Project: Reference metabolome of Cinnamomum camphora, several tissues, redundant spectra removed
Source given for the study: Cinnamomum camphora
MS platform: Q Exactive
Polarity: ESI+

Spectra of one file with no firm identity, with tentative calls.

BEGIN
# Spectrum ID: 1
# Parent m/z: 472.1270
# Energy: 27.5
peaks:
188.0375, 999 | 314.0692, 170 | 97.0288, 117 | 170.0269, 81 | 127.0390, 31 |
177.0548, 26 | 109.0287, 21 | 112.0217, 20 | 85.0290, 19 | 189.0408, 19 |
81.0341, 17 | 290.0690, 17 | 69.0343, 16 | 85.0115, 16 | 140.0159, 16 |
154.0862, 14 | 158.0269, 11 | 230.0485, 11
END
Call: Fragments with one fitting formula: 97.0288 C5H5O2+. Candidate ion formulas, none certain: C20H26NO10S+ 0.35.

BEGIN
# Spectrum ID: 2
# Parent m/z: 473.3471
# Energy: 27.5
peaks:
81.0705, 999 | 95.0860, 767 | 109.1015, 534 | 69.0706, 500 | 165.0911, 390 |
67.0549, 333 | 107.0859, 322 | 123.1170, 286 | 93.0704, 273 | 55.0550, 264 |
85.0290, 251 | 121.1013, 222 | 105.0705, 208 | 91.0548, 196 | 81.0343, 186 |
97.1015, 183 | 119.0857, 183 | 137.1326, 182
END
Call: Candidate ion formulas, none certain: C26H49O7+ 0.64. The first would be C26H48O7 as [M+H]+. Under C26H49O7+: assigned ions: 165.0911 C10H13O2+, 137.1326 C10H17+, 123.1170 C9H15+, 121.1013 C9H13+, 119.0857 C9H11+, 109.1015 C8H13+, 107.0859 C8H11+, 105.0705 C8H9+, 97.1015 C7H13+, 95.0860 C7H11+, 93.0704 C7H9+, 91.0548 C7H7+, 85.0290 C4H5O2+, 81.0705 C6H9+, 81.0343 C5H5O+, 69.0706 C5H9+, 67.0549 C5H7+, 55.0550 C4H7+.

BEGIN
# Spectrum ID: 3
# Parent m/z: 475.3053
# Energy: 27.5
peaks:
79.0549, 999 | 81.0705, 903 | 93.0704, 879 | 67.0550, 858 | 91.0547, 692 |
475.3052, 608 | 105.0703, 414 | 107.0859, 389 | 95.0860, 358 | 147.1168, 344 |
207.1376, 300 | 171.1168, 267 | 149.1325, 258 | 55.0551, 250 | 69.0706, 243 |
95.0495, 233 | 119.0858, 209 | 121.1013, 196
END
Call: Ion formula probably C28H43O6+.
Fragment ions: 475.3052 = precursor | 207.1376 = C13H19O2+ | 171.1168 = C13H15+ | 149.1325 = C11H17+ | 147.1168 = C11H15+ | 121.1013 = C9H13+ | 119.0858 = C9H11+ | 107.0859 = C8H11+ | 105.0703 = C8H9+ | 95.0860 = C7H11+ | 95.0495 = C6H7O+ | 93.0704 = C7H9+ | 91.0547 = C7H7+ | 81.0705 = C6H9+ | 79.0549 = C6H7+ | 69.0706 = C5H9+ | 67.0550 = C5H7+ | 55.0551 = C4H7+

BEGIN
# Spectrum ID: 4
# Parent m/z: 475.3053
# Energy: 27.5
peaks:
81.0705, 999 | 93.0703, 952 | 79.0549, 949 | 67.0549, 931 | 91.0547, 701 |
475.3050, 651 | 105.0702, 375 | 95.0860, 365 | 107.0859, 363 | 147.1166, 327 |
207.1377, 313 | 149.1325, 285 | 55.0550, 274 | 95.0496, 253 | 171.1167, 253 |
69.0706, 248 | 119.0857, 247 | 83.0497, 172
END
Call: Ion formula probably C28H43O6+.
Fragment ions: 475.3050 = precursor | 207.1377 = C13H19O2+ | 171.1167 = C13H15+ | 149.1325 = C11H17+ | 147.1166 = C11H15+ | 119.0857 = C9H11+ | 107.0859 = C8H11+ | 105.0702 = C8H9+ | 95.0860 = C7H11+ | 95.0496 = C6H7O+ | 93.0703 = C7H9+ | 91.0547 = C7H7+ | 83.0497 = C5H7O+ | 81.0705 = C6H9+ | 79.0549 = C6H7+ | 69.0706 = C5H9+ | 67.0549 = C5H7+ | 55.0550 = C4H7+

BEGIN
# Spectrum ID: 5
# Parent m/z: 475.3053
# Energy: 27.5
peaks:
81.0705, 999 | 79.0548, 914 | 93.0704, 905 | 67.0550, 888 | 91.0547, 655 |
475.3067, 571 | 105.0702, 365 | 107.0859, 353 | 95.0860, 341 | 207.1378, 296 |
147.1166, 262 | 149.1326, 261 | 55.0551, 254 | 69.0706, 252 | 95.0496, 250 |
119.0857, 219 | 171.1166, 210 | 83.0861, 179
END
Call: Ion formula probably C28H43O6+.
Fragment ions: 475.3067 = precursor | 207.1378 = C13H19O2+ | 171.1166 = C13H15+ | 149.1326 = C11H17+ | 147.1166 = C11H15+ | 119.0857 = C9H11+ | 107.0859 = C8H11+ | 105.0702 = C8H9+ | 95.0860 = C7H11+ | 95.0496 = C6H7O+ | 93.0704 = C7H9+ | 91.0547 = C7H7+ | 83.0861 = C6H11+ | 81.0705 = C6H9+ | 79.0548 = C6H7+ | 69.0706 = C5H9+ | 67.0550 = C5H7+ | 55.0551 = C4H7+

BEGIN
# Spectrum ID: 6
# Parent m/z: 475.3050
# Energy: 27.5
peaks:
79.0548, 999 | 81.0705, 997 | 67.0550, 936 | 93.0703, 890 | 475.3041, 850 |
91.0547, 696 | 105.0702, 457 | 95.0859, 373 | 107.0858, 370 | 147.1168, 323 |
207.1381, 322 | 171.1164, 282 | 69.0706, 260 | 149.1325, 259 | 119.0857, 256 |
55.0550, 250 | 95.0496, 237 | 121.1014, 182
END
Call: Ion formula probably C28H43O6+.
Fragment ions: 475.3041 = precursor | 207.1381 = C13H19O2+ | 171.1164 = C13H15+ | 149.1325 = C11H17+ | 147.1168 = C11H15+ | 121.1014 = C9H13+ | 119.0857 = C9H11+ | 107.0858 = C8H11+ | 105.0702 = C8H9+ | 95.0859 = C7H11+ | 95.0496 = C6H7O+ | 93.0703 = C7H9+ | 91.0547 = C7H7+ | 81.0705 = C6H9+ | 79.0548 = C6H7+ | 69.0706 = C5H9+ | 67.0550 = C5H7+ | 55.0550 = C4H7+

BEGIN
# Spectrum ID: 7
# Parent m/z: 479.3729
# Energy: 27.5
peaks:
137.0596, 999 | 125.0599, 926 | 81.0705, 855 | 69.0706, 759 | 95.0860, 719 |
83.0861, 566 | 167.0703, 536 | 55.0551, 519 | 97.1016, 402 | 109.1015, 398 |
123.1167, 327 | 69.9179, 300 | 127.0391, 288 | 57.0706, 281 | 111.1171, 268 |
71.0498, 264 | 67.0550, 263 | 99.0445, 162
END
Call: Likely formula C29H50O5 ([M+H]+, ion C29H51O5+).
Fragment ions: 167.0703 = C9H11O3+ | 137.0596 = C8H9O2+ | 127.0391 = C6H7O3+ | 125.0599 = C7H9O2+ | 123.1167 = C9H15+ | 111.1171 = C8H15+ | 109.1015 = C8H13+ | 99.0445 = C5H7O2+ | 97.1016 = C7H13+ | 95.0860 = C7H11+ | 83.0861 = C6H11+ | 81.0705 = C6H9+ | 71.0498 = C4H7O+ | 69.0706 = C5H9+ | 67.0550 = C5H7+ | 57.0706 = C4H9+ | 55.0551 = C4H7+

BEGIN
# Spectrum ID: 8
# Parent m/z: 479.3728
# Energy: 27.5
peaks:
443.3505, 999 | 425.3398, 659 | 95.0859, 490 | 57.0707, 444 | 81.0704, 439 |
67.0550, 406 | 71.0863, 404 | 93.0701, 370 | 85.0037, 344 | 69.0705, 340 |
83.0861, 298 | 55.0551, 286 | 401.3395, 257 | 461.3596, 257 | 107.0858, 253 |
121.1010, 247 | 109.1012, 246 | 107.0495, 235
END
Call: Likely formula C29H50O5 ([M+H]+, ion C29H51O5+).
Fragment ions: 121.1010 = C9H13+ | 109.1012 = C8H13+ | 107.0858 = C8H11+ | 107.0495 = C7H7O+ | 95.0859 = C7H11+ | 93.0701 = C7H9+ | 83.0861 = C6H11+ | 81.0704 = C6H9+ | 71.0863 = C5H11+ | 69.0705 = C5H9+ | 67.0550 = C5H7+ | 57.0707 = C4H9+ | 55.0551 = C4H7+

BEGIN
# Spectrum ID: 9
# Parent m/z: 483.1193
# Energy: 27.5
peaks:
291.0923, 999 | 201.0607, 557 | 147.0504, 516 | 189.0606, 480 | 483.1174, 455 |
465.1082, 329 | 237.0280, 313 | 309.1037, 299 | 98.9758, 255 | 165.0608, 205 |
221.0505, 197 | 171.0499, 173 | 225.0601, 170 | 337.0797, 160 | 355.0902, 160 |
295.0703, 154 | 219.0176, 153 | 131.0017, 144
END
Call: Unassigned.

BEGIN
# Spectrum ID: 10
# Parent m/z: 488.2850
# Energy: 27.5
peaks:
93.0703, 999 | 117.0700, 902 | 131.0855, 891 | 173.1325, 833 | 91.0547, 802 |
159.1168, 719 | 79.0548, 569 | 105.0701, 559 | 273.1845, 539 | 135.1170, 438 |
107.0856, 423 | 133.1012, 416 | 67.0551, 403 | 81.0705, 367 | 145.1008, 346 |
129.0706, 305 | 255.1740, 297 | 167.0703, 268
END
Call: Ion formula probably C24H42NO9+.
Fragment ions: 255.1740 = C18H23O+ | 173.1325 = C13H17+ | 167.0703 = C9H11O3+ | 159.1168 = C12H15+ | 145.1008 = C11H13+ | 135.1170 = C10H15+ | 133.1012 = C10H13+ | 131.0855 = C10H11+ | 129.0706 = C10H9+ | 117.0700 = C9H9+ | 107.0856 = C8H11+ | 105.0701 = C8H9+ | 93.0703 = C7H9+ | 91.0547 = C7H7+ | 81.0705 = C6H9+ | 79.0548 = C6H7+ | 67.0551 = C5H7+

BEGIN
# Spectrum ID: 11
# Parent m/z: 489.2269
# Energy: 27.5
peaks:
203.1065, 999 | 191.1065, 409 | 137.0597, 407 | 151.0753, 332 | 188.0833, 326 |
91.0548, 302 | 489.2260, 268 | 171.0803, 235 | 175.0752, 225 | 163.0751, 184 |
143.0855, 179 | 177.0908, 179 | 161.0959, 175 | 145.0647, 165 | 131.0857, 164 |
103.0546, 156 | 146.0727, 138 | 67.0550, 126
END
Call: Likely formula C30H32O6 ([M+H]+, ion C30H33O6+).
Fragment ions: 489.2260 = precursor | 203.1065 = C13H15O2+ | 191.1065 = C12H15O2+ | 188.0833 = C12H12O2+• | 177.0908 = C11H13O2+ | 175.0752 = C11H11O2+ | 171.0803 = C12H11O+ | 163.0751 = C10H11O2+ | 161.0959 = C11H13O+ | 151.0753 = C9H11O2+ | 146.0727 = C10H10O+• | 145.0647 = C10H9O+ | 143.0855 = C11H11+ | 137.0597 = C8H9O2+ | 131.0857 = C10H11+ | 103.0546 = C8H7+ | 91.0548 = C7H7+ | 67.0550 = C5H7+

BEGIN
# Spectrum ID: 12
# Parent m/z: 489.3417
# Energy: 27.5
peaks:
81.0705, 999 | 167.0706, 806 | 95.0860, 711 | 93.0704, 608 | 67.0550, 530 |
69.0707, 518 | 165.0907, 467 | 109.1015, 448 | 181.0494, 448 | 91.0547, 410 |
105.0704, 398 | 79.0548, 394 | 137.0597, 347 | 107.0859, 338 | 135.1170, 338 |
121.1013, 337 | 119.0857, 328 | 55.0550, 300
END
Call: Ion formula probably C26H49O8+.
Fragment ions: 181.0494 = C9H9O4+ | 167.0706 = C9H11O3+ | 165.0907 = C10H13O2+ | 137.0597 = C8H9O2+ | 135.1170 = C10H15+ | 121.1013 = C9H13+ | 119.0857 = C9H11+ | 109.1015 = C8H13+ | 107.0859 = C8H11+ | 105.0704 = C8H9+ | 95.0860 = C7H11+ | 93.0704 = C7H9+ | 91.0547 = C7H7+ | 81.0705 = C6H9+ | 79.0548 = C6H7+ | 69.0707 = C5H9+ | 67.0550 = C5H7+ | 55.0550 = C4H7+

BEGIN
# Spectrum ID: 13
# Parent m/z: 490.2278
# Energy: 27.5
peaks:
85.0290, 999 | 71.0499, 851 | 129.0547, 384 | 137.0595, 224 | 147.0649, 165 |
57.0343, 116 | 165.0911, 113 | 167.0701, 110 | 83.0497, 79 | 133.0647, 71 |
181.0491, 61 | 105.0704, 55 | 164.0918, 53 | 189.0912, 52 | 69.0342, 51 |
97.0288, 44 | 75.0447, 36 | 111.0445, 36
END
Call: [M+NH4]+ of C22H32O11; a weak lead is Eugenol rutinoside, C=CCc1ccc(OC2OC(COC3OC(C)C(O)C(O)C3O)C(O)C(O)C2O)c(OC)c1 or something close to it.
Fragment ions: 189.0912 = C12H13O2+ | 181.0491 = C9H9O4+ | 167.0701 = C9H11O3+ | 165.0911 = C10H13O2+ | 164.0918 = C6H14NO4+ | 147.0649 = C6H11O4+ | 137.0595 = C8H9O2+ | 133.0647 = C9H9O+ | 129.0547 = C6H9O3+ | 105.0704 = C8H9+ | 97.0288 = C5H5O2+ | 85.0290 = C4H5O2+ | 83.0497 = C5H7O+ | 71.0499 = C4H7O+ | 69.0342 = C4H5O+ | 57.0343 = C3H5O+
Possible structures for C22H32O11 [M+NH4]+ (probability): Eugenol rutinoside, C=CCc1ccc(OC2OC(COC3OC(C)C(O)C(O)C3O)C(O)C(O)C2O)c(OC)c1, p=0.35 | none of these, p=0.65

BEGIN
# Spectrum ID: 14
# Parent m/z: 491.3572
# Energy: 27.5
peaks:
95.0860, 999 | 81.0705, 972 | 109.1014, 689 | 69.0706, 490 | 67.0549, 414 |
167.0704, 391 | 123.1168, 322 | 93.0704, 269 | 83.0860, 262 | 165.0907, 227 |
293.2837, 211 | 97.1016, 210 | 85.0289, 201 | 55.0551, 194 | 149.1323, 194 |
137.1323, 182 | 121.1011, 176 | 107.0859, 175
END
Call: Candidate ion formulas, none certain: C26H51O8+ 0.74. The first would be C26H50O8 as [M+H]+. Under C26H51O8+: peaks explained: 293.2837 C20H37O+, 167.0704 C9H11O3+, 165.0907 C10H13O2+, 149.1323 C11H17+, 137.1323 C10H17+, 123.1168 C9H15+, 121.1011 C9H13+, 109.1014 C8H13+, 107.0859 C8H11+, 97.1016 C7H13+, 95.0860 C7H11+, 93.0704 C7H9+, 85.0289 C4H5O2+, 83.0860 C6H11+, 81.0705 C6H9+, 69.0706 C5H9+, 67.0549 C5H7+, 55.0551 C4H7+.

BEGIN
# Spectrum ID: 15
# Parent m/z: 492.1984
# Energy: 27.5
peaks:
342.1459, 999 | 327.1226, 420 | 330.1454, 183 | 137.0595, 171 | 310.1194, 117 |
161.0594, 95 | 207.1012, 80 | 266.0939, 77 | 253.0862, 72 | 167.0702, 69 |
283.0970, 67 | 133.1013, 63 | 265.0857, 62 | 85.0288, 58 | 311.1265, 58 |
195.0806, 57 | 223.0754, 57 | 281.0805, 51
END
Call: Mass differences fit C6H10O5 to 330.1454. Fragments with one fitting formula: 133.1013 C10H13+, 85.0288 C4H5O2+. Candidate ion formulas, none certain: C21H35NO10P+ 0.28; C26H31NNaO7+ 0.14.

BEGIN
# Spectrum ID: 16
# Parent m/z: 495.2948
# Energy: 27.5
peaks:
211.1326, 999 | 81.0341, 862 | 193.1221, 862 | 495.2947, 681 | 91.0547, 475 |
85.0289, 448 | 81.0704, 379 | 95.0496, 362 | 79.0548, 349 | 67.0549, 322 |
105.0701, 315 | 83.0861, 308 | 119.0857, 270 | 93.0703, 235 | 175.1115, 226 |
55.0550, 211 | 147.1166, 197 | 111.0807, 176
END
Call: Ion formula probably C27H43O8+.
Fragment ions: 495.2947 = precursor | 211.1326 = C12H19O3+ | 193.1221 = C12H17O2+ | 175.1115 = C12H15O+ | 147.1166 = C11H15+ | 119.0857 = C9H11+ | 111.0807 = C7H11O+ | 105.0701 = C8H9+ | 95.0496 = C6H7O+ | 93.0703 = C7H9+ | 91.0547 = C7H7+ | 85.0289 = C4H5O2+ | 83.0861 = C6H11+ | 81.0704 = C6H9+ | 81.0341 = C5H5O+ | 79.0548 = C6H7+ | 67.0549 = C5H7+ | 55.0550 = C4H7+

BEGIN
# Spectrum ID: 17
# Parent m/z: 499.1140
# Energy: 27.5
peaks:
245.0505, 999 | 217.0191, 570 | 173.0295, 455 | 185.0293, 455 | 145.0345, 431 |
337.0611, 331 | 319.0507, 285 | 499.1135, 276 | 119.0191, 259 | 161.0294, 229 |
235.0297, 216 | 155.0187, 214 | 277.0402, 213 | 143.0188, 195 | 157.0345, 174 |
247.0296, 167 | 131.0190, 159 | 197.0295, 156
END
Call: Mass differences fit C6H10O5 to 337.0611, C6H12O6 to 319.0507. Candidate ion formulas, none certain: C22H24N2NaO8S+ 0.11.

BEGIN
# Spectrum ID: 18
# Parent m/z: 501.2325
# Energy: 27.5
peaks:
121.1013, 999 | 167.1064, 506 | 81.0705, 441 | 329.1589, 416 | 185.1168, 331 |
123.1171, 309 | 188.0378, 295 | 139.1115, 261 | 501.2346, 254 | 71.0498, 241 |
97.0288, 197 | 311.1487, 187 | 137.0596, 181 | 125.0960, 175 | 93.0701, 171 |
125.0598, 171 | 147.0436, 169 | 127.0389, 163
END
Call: Likely formula C24H36O11 ([M+H]+, ion C24H37O11+).
Fragment ions: 501.2346 = precursor | 329.1589 = C16H25O7+ | 311.1487 = C16H23O6+ | 185.1168 = C10H17O3+ | 167.1064 = C10H15O2+ | 147.0436 = C9H7O2+ | 139.1115 = C9H15O+ | 137.0596 = C8H9O2+ | 127.0389 = C6H7O3+ | 125.0960 = C8H13O+ | 125.0598 = C7H9O2+ | 123.1171 = C9H15+ | 121.1013 = C9H13+ | 97.0288 = C5H5O2+ | 93.0701 = C7H9+ | 81.0705 = C6H9+ | 71.0498 = C4H7O+

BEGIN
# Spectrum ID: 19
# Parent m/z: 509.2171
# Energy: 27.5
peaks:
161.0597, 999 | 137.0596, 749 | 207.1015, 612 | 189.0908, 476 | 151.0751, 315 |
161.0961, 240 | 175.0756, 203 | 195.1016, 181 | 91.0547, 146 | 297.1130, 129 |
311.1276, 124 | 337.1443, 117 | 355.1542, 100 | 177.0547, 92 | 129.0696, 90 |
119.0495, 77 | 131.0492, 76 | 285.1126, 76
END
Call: Likely formula C29H32O8 ([M+H]+, ion C29H33O8+).
Fragment ions: 355.1542 = C21H23O5+ | 337.1443 = C21H21O4+ | 311.1276 = C19H19O4+ | 297.1130 = C18H17O4+ | 285.1126 = C17H17O4+ | 207.1015 = C12H15O3+ | 195.1016 = C11H15O3+ | 189.0908 = C12H13O2+ | 177.0547 = C10H9O3+ | 175.0756 = C11H11O2+ | 161.0961 = C11H13O+ | 161.0597 = C10H9O2+ | 151.0751 = C9H11O2+ | 137.0596 = C8H9O2+ | 131.0492 = C9H7O+ | 129.0696 = C10H9+ | 119.0495 = C8H7O+ | 91.0547 = C7H7+

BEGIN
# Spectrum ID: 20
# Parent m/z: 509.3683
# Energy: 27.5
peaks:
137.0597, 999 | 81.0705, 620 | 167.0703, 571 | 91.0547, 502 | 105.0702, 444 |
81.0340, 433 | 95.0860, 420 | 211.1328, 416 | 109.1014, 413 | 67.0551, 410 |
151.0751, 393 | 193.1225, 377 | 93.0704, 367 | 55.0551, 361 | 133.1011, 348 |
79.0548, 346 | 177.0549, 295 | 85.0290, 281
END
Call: Candidate ion formulas, none certain: C26H53O9+ 0.79. The first would be C26H52O9 as [M+H]+. Under C26H53O9+: main product ions: 211.1328 C12H19O3+, 193.1225 C12H17O2+, 177.0549 C10H9O3+, 167.0703 C9H11O3+, 151.0751 C9H11O2+, 137.0597 C8H9O2+, 133.1011 C10H13+, 109.1014 C8H13+, 105.0702 C8H9+, 95.0860 C7H11+, 93.0704 C7H9+, 91.0547 C7H7+, 85.0290 C4H5O2+, 81.0705 C6H9+, 81.0340 C5H5O+, 79.0548 C6H7+, 67.0551 C5H7+, 55.0551 C4H7+.

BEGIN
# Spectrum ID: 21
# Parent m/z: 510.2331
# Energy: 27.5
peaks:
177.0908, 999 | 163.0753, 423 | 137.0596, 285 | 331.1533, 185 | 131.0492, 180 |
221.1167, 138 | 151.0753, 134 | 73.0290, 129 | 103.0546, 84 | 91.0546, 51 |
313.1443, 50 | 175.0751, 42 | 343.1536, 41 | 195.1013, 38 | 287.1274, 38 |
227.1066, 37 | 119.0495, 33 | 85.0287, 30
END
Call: [M+NH4]+ of C25H32O10; a weak lead is COc1cc(C2Oc3c(OC)cc(CCCO)cc3C2COC2OCC(O)C(O)C2O)ccc1O or something close to it.
Fragment ions: 343.1536 = C20H23O5+ | 331.1533 = C19H23O5+ | 313.1443 = C19H21O4+ | 221.1167 = C13H17O3+ | 177.0908 = C11H13O2+ | 175.0751 = C11H11O2+ | 163.0753 = C10H11O2+ | 151.0753 = C9H11O2+ | 137.0596 = C8H9O2+ | 131.0492 = C9H7O+ | 103.0546 = C8H7+ | 91.0546 = C7H7+ | 73.0290 = C3H5O2+
Possible structures for C25H32O10 [M+NH4]+ (probability): COc1cc(C2Oc3c(OC)cc(CCCO)cc3C2COC2OCC(O)C(O)C2O)ccc1O, p=0.37 | COc1cc(C2Oc3c(OC)cc(CCCO)cc3C2COC2OC(CO)C(O)C2O)ccc1O, p=0.03 | COc1cc(C2Oc3c(OC)cc(CCCOC4OCC(O)C(O)C4O)cc3C2CO)ccc1O (in silico), p=0.03 | none of these, p=0.57

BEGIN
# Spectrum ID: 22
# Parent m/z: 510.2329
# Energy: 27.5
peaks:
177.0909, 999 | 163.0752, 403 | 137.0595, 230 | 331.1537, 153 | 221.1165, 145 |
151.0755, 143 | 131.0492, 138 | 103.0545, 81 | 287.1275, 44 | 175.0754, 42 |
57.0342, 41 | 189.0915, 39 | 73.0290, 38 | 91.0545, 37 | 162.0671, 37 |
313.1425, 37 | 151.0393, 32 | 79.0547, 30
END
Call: [M+NH4]+ of C25H32O10; a weak lead is COc1cc(C2Oc3c(OC)cc(CCCO)cc3C2COC2OCC(O)C(O)C2O)ccc1O or something close to it.
Fragment ions: 331.1537 = C19H23O5+ | 287.1275 = C17H19O4+ | 221.1165 = C13H17O3+ | 177.0909 = C11H13O2+ | 175.0754 = C11H11O2+ | 163.0752 = C10H11O2+ | 151.0755 = C9H11O2+ | 137.0595 = C8H9O2+ | 131.0492 = C9H7O+ | 103.0545 = C8H7+ | 57.0342 = C3H5O+
Possible structures for C25H32O10 [M+NH4]+ (probability): COc1cc(C2Oc3c(OC)cc(CCCO)cc3C2COC2OCC(O)C(O)C2O)ccc1O, p=0.37 | COc1cc(C2Oc3c(OC)cc(CCCO)cc3C2COC2OC(CO)C(O)C2O)ccc1O, p=0.03 | COc1cc(C2Oc3c(OC)cc(CCCOC4OCC(O)C(O)C4O)cc3C2CO)ccc1O (in silico), p=0.03 | none of these, p=0.57

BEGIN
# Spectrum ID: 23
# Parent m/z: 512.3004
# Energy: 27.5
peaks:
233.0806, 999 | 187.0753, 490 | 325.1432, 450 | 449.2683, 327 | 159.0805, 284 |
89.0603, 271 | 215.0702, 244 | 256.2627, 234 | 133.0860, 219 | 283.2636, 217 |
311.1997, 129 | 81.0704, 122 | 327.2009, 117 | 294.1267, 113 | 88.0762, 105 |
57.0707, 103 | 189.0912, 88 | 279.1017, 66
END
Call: Ion formula probably C30H42NO6+.
Fragment ions: 449.2683 = C29H37O4+ loss of CH5NO2 | 325.1432 = C20H21O4+ | 283.2636 = C18H35O2+ | 279.1017 = C18H15O3+ | 256.2627 = C16H34NO+ | 233.0806 = C13H13O4+ | 215.0702 = C13H11O3+ | 189.0912 = C12H13O2+ | 187.0753 = C12H11O2+ | 159.0805 = C11H11O+ | 88.0762 = C4H10NO+ | 81.0704 = C6H9+ | 57.0707 = C4H9+

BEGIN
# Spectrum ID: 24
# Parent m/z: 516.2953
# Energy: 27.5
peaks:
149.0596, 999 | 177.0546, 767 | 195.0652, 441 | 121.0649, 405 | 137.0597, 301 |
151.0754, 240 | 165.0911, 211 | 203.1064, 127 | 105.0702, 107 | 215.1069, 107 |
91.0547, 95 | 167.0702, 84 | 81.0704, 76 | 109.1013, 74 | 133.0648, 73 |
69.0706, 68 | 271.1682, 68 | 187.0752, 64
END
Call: Likely formula C29H38O7 ([M+NH4]+, ion C29H42NO7+).
Fragment ions: 215.1069 = C14H15O2+ | 203.1064 = C13H15O2+ | 195.0652 = C10H11O4+ | 187.0752 = C12H11O2+ | 177.0546 = C10H9O3+ | 167.0702 = C9H11O3+ | 165.0911 = C10H13O2+ | 151.0754 = C9H11O2+ | 149.0596 = C9H9O2+ | 137.0597 = C8H9O2+ | 133.0648 = C9H9O+ | 121.0649 = C8H9O+ | 109.1013 = C8H13+ | 105.0702 = C8H9+ | 91.0547 = C7H7+ | 81.0704 = C6H9+ | 69.0706 = C5H9+

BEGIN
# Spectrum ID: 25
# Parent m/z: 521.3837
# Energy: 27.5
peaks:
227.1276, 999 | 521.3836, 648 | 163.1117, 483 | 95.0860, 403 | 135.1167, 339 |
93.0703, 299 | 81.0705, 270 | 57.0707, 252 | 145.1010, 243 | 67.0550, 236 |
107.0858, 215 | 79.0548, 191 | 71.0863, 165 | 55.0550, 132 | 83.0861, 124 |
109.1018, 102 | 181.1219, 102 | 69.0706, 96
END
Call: Ion formula probably C31H53O6+.
Fragment ions: 521.3836 = precursor | 227.1276 = C12H19O4+ | 181.1219 = C11H17O2+ | 163.1117 = C11H15O+ | 145.1010 = C11H13+ | 135.1167 = C10H15+ | 109.1018 = C8H13+ | 107.0858 = C8H11+ | 95.0860 = C7H11+ | 93.0703 = C7H9+ | 83.0861 = C6H11+ | 81.0705 = C6H9+ | 79.0548 = C6H7+ | 71.0863 = C5H11+ | 69.0706 = C5H9+ | 67.0550 = C5H7+ | 57.0707 = C4H9+ | 55.0550 = C4H7+
